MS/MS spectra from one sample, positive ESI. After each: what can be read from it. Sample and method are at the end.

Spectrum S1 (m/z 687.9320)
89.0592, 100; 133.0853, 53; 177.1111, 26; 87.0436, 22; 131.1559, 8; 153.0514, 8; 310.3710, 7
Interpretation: Unknown. The spectrum may be mixed. Eluted at 351 s. Collision energy 35.

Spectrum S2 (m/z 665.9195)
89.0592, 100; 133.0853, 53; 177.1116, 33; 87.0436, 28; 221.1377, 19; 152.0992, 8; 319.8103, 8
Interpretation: Not annotated. The spectrum may be mixed. Eluted at 351 s. Collision energy 35.

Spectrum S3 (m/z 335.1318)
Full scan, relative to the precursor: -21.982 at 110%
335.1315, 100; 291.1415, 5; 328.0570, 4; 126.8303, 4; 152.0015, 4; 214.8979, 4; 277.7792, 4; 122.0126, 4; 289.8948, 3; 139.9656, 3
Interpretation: Composition C13H20N4NaO5+; not identified further. This ion alone may not settle the call. Eluted at 351 s. Collision energy 35.

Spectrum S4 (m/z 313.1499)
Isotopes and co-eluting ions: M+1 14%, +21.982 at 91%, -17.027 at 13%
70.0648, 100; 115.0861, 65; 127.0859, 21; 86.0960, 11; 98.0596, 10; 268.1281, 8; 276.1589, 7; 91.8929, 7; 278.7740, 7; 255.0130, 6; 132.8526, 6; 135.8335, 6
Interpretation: Ion C13H21N4O5+, likely [M+H]+ of C13H20N4O5; structure open. Eluted at 352 s. Collision energy 35.
Assigned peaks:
- m/z 268.1281 C12H18N3O4+ loss of CH3NO
- m/z 127.0859 C6H11N2O+ loss of C7H10N2O4
- m/z 115.0861 C5H11N2O+ loss of C8H10N2O4
- m/z 98.0596 C5H8NO+
- m/z 86.0960 C5H12N+
- m/z 70.0648 C4H8N+

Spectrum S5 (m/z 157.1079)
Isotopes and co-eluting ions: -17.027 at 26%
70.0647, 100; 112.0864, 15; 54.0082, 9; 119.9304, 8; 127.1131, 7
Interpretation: Composition C6H13N4O+; not identified further. Eluted at 352 s. Collision energy 35.
Candidates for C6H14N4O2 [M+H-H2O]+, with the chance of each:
- 30% Arginine, NC(N)=NCCCC(N)C(=O)O
- 70% not listed
Assigned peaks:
- m/z 112.0864 C5H10N3+ loss of CH3NO
- m/z 70.0647 C4H8N+ loss of C2H5N3O

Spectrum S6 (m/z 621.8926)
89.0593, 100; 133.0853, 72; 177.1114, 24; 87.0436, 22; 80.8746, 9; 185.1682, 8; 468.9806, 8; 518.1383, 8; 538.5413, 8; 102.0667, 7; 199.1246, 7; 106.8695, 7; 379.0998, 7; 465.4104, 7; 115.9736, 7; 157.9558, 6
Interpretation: Not annotated. The spectrum may be mixed. Eluted at 352 s. Collision energy 35.

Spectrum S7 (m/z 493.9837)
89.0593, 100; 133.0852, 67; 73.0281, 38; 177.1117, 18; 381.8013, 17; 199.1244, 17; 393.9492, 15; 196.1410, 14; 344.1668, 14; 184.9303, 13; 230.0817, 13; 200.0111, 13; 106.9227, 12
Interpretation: No confident match or formula. The spectrum may be mixed. Eluted at 352 s. Collision energy 35.

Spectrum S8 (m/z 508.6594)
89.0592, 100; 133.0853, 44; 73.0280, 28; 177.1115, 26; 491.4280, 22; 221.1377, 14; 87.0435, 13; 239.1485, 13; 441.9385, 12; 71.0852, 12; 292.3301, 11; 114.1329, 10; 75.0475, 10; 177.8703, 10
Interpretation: Not annotated. The spectrum may be mixed. Eluted at 353 s. Collision energy 35.

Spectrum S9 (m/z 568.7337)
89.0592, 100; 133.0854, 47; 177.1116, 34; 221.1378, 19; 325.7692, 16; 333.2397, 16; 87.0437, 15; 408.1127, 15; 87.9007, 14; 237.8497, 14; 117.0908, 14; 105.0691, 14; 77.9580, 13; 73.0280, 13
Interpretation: No confident match or formula. Eluted at 353 s. Collision energy 35.

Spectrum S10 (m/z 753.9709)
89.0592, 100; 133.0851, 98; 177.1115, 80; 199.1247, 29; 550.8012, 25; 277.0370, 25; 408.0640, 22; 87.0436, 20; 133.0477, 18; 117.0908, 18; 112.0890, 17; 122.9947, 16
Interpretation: No annotation. The spectrum may be mixed. Eluted at 353 s. Collision energy 35.

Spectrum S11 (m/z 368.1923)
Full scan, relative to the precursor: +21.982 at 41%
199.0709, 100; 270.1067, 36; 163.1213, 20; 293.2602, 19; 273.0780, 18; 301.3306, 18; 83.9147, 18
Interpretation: Ion C16H26N5O5+, likely [M+H]+ of C16H25N5O5; structure open. A better scan would help confirm this. Eluted at 353 s. Collision energy 35.
Candidates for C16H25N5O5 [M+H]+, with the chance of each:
- 14% CC(NC(=O)C1CCCN1C=O)C(=O)NCC(=O)N1CCCC1C(N)=O (in silico)
- 86% not listed
Assigned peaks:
- m/z 270.1067 C11H16N3O5+ loss of C5H10N2
- m/z 199.0709 C8H11N2O4+ loss of C8H15N3O
- m/z 163.1213 C10H15N2+

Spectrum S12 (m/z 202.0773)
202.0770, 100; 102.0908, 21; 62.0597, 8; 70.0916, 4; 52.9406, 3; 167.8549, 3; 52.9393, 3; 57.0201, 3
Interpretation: Unknown. The spectrum may be mixed. Eluted at 354 s. Collision energy 35.

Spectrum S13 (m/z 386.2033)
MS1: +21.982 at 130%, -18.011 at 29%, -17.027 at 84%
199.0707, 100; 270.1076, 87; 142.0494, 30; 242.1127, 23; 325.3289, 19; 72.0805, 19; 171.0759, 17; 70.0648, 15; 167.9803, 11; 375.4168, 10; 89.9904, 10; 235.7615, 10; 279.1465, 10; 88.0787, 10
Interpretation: Not annotated. Eluted at 354 s. Collision energy 35.

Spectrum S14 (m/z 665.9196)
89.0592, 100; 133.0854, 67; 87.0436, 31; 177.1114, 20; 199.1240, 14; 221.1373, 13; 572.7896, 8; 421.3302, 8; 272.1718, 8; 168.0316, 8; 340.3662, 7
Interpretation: Unknown. The spectrum may be mixed. Eluted at 354 s. Collision energy 35.

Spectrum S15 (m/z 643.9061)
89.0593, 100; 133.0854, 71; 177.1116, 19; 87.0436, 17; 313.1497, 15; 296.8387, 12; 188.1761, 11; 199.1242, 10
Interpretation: No confident match or formula. The spectrum may be mixed. Eluted at 355 s. Collision energy 35.

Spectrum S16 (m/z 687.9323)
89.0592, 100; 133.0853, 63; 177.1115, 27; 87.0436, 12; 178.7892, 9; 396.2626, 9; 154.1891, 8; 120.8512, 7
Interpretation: Unknown. The spectrum may be mixed. Eluted at 356 s. Collision energy 35.

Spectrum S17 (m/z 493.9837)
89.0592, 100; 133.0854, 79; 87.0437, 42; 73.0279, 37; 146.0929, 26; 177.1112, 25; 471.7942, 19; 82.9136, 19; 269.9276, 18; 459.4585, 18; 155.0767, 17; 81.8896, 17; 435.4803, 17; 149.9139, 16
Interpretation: Unknown. The spectrum may be mixed. Eluted at 356 s. Collision energy 35.

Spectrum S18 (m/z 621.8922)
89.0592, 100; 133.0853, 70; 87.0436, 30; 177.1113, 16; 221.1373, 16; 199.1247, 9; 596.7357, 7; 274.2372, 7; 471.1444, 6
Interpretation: Unknown. The spectrum may be mixed. Eluted at 356 s. Collision energy 35.

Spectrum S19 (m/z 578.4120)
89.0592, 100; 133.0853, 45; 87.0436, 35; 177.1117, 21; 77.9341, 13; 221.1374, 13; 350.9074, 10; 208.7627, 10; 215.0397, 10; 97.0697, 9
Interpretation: Not annotated. The spectrum may be mixed. Eluted at 356 s. Collision energy 35.

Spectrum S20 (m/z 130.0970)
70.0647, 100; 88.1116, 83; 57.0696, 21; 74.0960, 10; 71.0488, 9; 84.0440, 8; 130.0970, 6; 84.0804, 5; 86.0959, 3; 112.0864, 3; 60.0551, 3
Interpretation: Ion C5H12N3O+, likely [M+H]+ of C5H11N3O; structure open. The spectrum may be mixed. Eluted at 356 s. Collision energy 35.
Candidates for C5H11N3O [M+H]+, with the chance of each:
- 18% 4-guanidinobutanal, N=C(N)NCCCC=O
- 13% 2-hydroxypyrrolidine-1-carboximidamide, N=C(N)N1CCCC1O
- 69% not listed
Assigned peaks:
- m/z 130.0970 precursor
- m/z 84.0440 C4H6NO+ loss of CH6N2
- m/z 74.0960 C4H12N+ loss of CN2O
- m/z 71.0488 C4H7O+ loss of CH5N3
- m/z 70.0647 C4H8N+ loss of CH4N2O
- m/z 57.0696 C4H9+ loss of CH3N3O

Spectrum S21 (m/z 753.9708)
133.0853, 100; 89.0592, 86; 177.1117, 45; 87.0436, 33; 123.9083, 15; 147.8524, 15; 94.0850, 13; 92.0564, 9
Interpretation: No annotation. The spectrum may be mixed. Eluted at 356 s. Collision energy 35.

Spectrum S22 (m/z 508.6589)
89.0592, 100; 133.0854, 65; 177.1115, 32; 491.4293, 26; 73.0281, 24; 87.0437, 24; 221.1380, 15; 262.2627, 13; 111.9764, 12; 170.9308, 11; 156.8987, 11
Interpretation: Unassigned. The spectrum may be mixed. Eluted at 356 s. Collision energy 35.

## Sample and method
Species: Homo sapiens
Acquired on: Obitrap ID-X Tribrid
Study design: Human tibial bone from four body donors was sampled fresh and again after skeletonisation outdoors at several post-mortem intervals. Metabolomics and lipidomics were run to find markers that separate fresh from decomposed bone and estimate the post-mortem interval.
Run details: clinical group: deceased body donor; material: tibial bone; decomposition stage: Fresh; method: HILIC, positive ESI, metabolomics; time: 2-10 days (fresh, pre-placement)
Study: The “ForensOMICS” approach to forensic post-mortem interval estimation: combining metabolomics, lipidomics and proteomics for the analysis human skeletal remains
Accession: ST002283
